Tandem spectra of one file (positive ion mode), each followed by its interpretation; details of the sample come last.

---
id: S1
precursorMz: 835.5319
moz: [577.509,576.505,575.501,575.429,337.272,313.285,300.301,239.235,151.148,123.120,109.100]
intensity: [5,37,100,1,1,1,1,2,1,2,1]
annotation: [null,null,"C37H67O4+",null,null,null,null,null,null,null,null]
Interpretation: A weak lead: PI 34:2, C43H79O13P, [M+H]+. Retention time: 222 s. CE 20.

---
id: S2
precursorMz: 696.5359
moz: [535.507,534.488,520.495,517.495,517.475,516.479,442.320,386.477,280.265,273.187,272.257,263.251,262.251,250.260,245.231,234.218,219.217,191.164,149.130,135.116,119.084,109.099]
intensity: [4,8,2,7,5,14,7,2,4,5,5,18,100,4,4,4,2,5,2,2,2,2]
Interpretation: The ion is C40H74NO8+. A better scan would help confirm this. Retention time: 226 s. CE 20.

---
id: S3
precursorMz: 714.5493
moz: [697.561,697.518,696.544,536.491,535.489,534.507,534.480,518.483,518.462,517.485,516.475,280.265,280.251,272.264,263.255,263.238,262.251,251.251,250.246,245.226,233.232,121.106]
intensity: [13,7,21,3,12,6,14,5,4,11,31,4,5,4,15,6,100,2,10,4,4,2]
annotation: [null,null,"C40H74NO8+ (H2O lost)",null,"C38H63O+","C38H64N+",null,null,null,null,"C34H62NO2+",null,null,null,null,"C18H31O+","C18H32N+",null,null,null,null,null]
Interpretation: A weak lead: HexCer 34:2;O3, C40H75NO9, [M+H]+. Retention time: 226 s. CE 20.

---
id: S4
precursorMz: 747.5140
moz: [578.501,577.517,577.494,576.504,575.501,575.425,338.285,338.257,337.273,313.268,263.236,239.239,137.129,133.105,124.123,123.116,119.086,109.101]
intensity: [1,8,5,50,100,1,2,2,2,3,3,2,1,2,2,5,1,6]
annotation: [null,"C37H69O4+","C33H70O5P+",null,"C37H67O4+",null,null,null,null,null,null,null,null,null,null,"C9H15+",null,"C8H13+"]
Interpretation: Ion C40H76O10P+, likely [M+H]+ of C40H75O10P; structure open. Retention time: 228 s. CE 20.

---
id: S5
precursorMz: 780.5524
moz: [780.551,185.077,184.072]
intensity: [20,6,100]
annotation: ["C44H79NO8P+ (precursor)",null,"C5H15NO4P+"]
Interpretation: Ion C44H79NO8P+, likely [M+H]+ of C44H78NO8P; structure open. Likely class: Glycerophospholipids. A better scan would help confirm this. Retention time: 229 s. CE 20.

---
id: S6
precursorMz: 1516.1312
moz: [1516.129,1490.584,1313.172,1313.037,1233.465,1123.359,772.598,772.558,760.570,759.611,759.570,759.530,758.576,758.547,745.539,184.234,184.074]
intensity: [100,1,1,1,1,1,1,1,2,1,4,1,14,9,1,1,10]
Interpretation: The ion is C84H161N2O16P2+. Another ion of the same compound would help confirm this. Retention time: 249 s. CE 20.

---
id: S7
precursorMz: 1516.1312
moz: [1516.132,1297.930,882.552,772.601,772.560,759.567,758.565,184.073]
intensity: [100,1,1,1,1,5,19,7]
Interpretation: The ion is C84H161N2O16P2+. Another ion of the same compound would help confirm this. Retention time: 249 s. CE 20.

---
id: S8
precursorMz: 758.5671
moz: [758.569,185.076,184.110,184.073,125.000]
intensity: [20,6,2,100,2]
annotation: ["C42H81NO8P+ (precursor)",null,null,"C5H15NO4P+",null]
Interpretation: A weak lead: PC 34:2, C42H80NO8P, [M+H]+. Retention time: 250 s. CE 20.

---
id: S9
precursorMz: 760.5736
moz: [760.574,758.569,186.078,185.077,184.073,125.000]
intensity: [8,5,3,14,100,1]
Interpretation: Probably PC 34:2, C42H80NO8P, as [M+H]+. What was isolated is the M+2 isotope of that ion. Retention time: 250 s. CE 20.

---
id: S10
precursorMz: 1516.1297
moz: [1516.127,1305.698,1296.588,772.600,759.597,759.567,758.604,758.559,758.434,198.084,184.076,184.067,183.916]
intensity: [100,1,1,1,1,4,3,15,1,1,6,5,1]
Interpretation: Tentative composition C84H161N2O16P2+. Another ion of the same compound would help confirm this. Retention time: 250 s. CE 20.

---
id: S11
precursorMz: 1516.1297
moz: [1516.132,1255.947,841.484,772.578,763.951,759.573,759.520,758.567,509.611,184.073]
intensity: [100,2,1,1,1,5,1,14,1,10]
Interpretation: The ion is C84H161N2O16P2+. Another ion of the same compound would help confirm this. Retention time: 252 s. CE 20.

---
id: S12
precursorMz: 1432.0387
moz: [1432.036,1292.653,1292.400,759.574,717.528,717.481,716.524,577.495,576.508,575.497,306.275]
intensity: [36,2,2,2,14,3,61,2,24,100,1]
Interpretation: The ion is C78H149N2O16P2+. Another ion of the same compound would help confirm this. Much of the strong signal is not assigned to this ion. Retention time: 253 s. CE 20.

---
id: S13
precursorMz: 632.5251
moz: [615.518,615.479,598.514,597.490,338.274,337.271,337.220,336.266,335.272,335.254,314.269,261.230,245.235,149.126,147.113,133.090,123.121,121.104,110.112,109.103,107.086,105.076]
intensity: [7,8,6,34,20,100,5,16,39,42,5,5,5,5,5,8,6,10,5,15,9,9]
annotation: [null,null,null,"C39H65O4+ (H2O + NH3 lost)",null,"C21H37O3+",null,null,"C25H35+",null,"C18H36NO3+",null,null,null,null,null,null,null,null,null,"C8H11+",null]
Interpretation: Tentative composition C39H70NO5+. Retention time: 272 s. CE 20.

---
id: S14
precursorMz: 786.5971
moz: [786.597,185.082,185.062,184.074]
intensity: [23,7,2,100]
annotation: ["C44H85NO8P+ (precursor)","C9H13O4+",null,null]
Interpretation: Tentative composition C44H85NO8P+. Retention time: 277 s. CE 20.

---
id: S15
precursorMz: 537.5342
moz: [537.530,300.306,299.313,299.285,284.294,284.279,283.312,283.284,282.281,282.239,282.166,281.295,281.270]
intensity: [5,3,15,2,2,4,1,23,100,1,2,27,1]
annotation: ["C34H69N2O2+ (precursor)",null,null,null,null,null,null,null,"C18H36NO+",null,null,"C18H37N2+",null]
Interpretation: Tentatively N-[2-(hexadecanoylamino)ethyl]hexadecanamide, CCCCCCCCCCCCCCCC(=O)NCCNC(=O)CCCCCCCCCCCCCCC or a related isomer (C34H68N2O2, [M+H]+). Retention time: 280 s. CE 20.
Chance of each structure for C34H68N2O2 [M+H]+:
  N-[2-(hexadecanoylamino)ethyl]hexadecanamide, CCCCCCCCCCCCCCCC(=O)NCCNC(=O)CCCCCCCCCCCCCCC (0.66)
  none of these (0.34)

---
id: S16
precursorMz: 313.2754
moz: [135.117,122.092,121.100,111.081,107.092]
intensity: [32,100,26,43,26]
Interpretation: The ion is C19H37O3+. Possibly formed in the source. Much of the strong signal is not assigned to this ion. Retention time: 303 s. CE 20.

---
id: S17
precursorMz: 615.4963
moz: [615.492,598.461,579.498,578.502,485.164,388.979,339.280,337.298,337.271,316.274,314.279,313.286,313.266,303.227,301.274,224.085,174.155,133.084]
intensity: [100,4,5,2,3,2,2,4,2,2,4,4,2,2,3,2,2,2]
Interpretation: Tentative composition C37H68NaO5+. Another ion of the same compound would help confirm this. Retention time: 304 s. CE 20.

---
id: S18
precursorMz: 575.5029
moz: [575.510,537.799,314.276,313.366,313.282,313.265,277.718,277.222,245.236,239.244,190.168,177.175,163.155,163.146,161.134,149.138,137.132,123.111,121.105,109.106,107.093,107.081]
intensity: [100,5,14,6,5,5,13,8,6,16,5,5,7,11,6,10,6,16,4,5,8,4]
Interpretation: Small ions: 163.155 C6H19N4O+, 161.134 C12H17+. No confident formula. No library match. Retention time: 304 s. CE 20.

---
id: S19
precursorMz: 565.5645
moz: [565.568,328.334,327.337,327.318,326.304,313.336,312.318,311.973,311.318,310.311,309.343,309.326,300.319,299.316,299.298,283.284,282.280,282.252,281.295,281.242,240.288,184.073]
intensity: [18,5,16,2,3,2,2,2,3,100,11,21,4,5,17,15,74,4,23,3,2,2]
annotation: ["C36H73N2O2+ (precursor)",null,"C20H43N2O+",null,null,null,null,null,null,"C20H40NO+",null,"C20H41N2+",null,null,null,null,"C18H36NO+",null,"C18H37N2+",null,null,null]
Interpretation: Likely N-[2-(hexadecanoylamino)ethyl]octadecanamide, CCCCCCCCCCCCCCCCCC(=O)NCCNC(=O)CCCCCCCCCCCCCCC or a close isomer (C36H72N2O2, [M+H]+). Retention time: 308 s. CE 20.
Chance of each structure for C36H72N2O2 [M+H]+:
  N-[2-(hexadecanoylamino)ethyl]octadecanamide, CCCCCCCCCCCCCCCCCC(=O)NCCNC(=O)CCCCCCCCCCCCCCC (0.71)
  none of these (0.29)

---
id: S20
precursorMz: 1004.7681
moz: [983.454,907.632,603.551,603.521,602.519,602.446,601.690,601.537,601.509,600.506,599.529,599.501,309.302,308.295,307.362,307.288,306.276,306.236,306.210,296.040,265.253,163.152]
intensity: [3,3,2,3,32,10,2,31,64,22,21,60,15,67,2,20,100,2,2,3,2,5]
annotation: [null,null,null,null,null,null,null,null,null,null,null,"C39H67O4+",null,"C20H38NO+",null,null,null,null,null,null,null,null]
Interpretation: The ion is C59H107NO9P+. Retention time: 345 s. CE 20.

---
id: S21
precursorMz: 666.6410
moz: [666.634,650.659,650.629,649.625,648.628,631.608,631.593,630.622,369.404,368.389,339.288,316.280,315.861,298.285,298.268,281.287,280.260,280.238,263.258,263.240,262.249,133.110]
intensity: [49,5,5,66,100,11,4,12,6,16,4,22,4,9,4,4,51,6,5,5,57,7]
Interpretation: The ion is C42H84NO4+. A better scan would help confirm this. Much of the strong signal is not assigned to this ion. Retention time: 355 s. CE 20.

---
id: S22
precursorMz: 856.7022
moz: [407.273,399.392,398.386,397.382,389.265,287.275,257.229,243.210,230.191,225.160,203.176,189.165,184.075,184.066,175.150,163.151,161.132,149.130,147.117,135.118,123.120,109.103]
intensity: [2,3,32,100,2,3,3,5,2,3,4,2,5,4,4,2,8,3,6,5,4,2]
annotation: [null,null,null,"C29H49+",null,null,null,"C18H27+",null,null,null,null,"C12H10NO+",null,null,null,"C12H17+",null,"C11H15+","C10H15+",null,null]
Interpretation: Tentatively CCCCCC=CCC=CCCCCCCCC(=O)OCC1OC(OC2CCC3(C)C(=CCC4C3CCC3(C)C(C(C)CCC(CC)C(C)C)CCC43)C2)C(O)C(O)C1O or a related isomer (C53H90O7, [M+NH4]+). Retention time: 357 s. CE 20.
Chance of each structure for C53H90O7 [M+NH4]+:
  CCCCCC=CCC=CCCCCCCCC(=O)OCC1OC(OC2CCC3(C)C(=CCC4C3CCC3(C)C(C(C)CCC(CC)C(C)C)CCC43)C2)C(O)C(O)C1O (0.63)
  CCCCCC=CCC=CCCCCCCCC(=O)OC1C(O)C(CO)OC(OC2CCC3(C)C(=CCC4C3CCC3(C)C(C(C)CCC(CC)C(C)C)CCC43)C2)C1O (0.09)
  none of these (0.28)

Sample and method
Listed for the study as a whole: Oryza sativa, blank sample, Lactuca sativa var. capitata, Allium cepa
Instrument: Waters Xevo G2 Q-Tof
Sample metadata: organism: Allium cepa; tissue: bulb
Data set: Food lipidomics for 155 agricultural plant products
